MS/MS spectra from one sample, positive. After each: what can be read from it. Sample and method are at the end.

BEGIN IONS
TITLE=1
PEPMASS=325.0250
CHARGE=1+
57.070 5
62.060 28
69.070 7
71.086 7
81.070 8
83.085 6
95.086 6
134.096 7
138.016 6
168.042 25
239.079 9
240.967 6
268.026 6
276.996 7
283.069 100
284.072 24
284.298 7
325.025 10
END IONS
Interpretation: Small ions: 95.086 C7H11+, 83.085 C6H11+, 81.070 C6H9+, 71.086 C5H11+, 69.070 C5H9+, 62.060 C2H8NO+, 57.070 C4H9+. RT = 2.7 min

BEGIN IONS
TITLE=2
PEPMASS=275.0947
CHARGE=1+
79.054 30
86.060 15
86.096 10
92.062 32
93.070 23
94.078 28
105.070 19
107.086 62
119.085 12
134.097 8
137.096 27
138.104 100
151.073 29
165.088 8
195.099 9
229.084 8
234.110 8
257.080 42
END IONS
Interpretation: Small ions: 137.096 C9H13O+, 134.097 C9H12N+, 119.085 C9H11+, 107.086 C8H11+, 105.070 C8H9+, 93.070 C7H9+, 79.054 C6H7+. RT = 3.0 min

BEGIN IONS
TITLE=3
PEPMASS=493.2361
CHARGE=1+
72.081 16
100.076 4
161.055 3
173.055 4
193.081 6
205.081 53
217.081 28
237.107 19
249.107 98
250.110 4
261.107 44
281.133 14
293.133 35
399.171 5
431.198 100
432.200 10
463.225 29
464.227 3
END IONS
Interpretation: Mass differences fit CH2O to 463.225. Small ions: 72.081 C4H10N+. RT = 3.0 min

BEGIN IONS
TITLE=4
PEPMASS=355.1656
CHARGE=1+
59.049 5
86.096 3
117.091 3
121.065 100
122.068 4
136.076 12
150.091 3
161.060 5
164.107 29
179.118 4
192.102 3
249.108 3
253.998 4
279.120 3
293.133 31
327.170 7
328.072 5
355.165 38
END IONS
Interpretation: C20H23N2O4+; most likely C20H22N2O4 as [M+H]+. No structure assigned. This scan alone may not settle the call. (p = 0.90). RT = 3.7 min.
Peak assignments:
355.165 C20H23N2O4+ (precursor)
327.170 C19H23N2O3+ loss of CO
164.107 C10H14NO+
161.060 C10H9O2+
136.076 C8H10NO+
121.065 C8H9O+
59.049 C3H7O+
Possible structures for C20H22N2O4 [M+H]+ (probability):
COc1ccc(CC2C(=O)NC(Cc3ccc(O)cc3)C(=O)N2C)cc1 (in silico) (0.20)
something else (0.80)

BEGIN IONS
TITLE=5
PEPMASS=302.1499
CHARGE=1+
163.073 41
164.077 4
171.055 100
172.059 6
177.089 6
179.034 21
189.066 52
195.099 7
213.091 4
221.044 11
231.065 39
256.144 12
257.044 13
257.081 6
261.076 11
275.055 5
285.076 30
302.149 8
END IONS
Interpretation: Ion formula C16H20N3O3+; adduct and structure open. This scan alone may not settle the call. RT = 3.7 min

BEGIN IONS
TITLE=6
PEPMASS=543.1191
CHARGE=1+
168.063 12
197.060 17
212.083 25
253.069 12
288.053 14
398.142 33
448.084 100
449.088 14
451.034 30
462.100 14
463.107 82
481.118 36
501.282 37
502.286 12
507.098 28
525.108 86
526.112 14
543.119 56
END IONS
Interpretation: Mass differences fit H2O to 525.108, 2 H2O to 507.098. RT = 3.9 min

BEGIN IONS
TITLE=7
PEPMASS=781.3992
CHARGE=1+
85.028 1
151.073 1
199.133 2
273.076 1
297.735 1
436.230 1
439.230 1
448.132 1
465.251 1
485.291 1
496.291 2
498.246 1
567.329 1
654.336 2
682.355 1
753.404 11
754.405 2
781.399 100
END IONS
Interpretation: Mass differences fit CO to 753.404. Small ions: 85.028 C4H5O2+. RT = 4.7 min

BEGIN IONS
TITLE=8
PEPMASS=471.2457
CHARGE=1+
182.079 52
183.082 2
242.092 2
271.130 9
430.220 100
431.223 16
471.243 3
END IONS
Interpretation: Tentative composition C24H36N2NaO6+. This ion alone may not settle the call. (p = 0.73). RT = 5.0 min.
Peak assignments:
471.243 C24H36N2NaO6+ (precursor)
430.220 C22H33NNaO6+ loss of C2H3N
271.130 C15H20NaO3+
182.079 C7H13NNaO3+

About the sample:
Organism or sample type: Alternaria
Mass spectrometer: Q Exactive
Sample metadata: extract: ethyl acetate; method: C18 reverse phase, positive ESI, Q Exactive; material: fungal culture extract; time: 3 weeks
Study: Chemical and Genetic Fungal Diversity
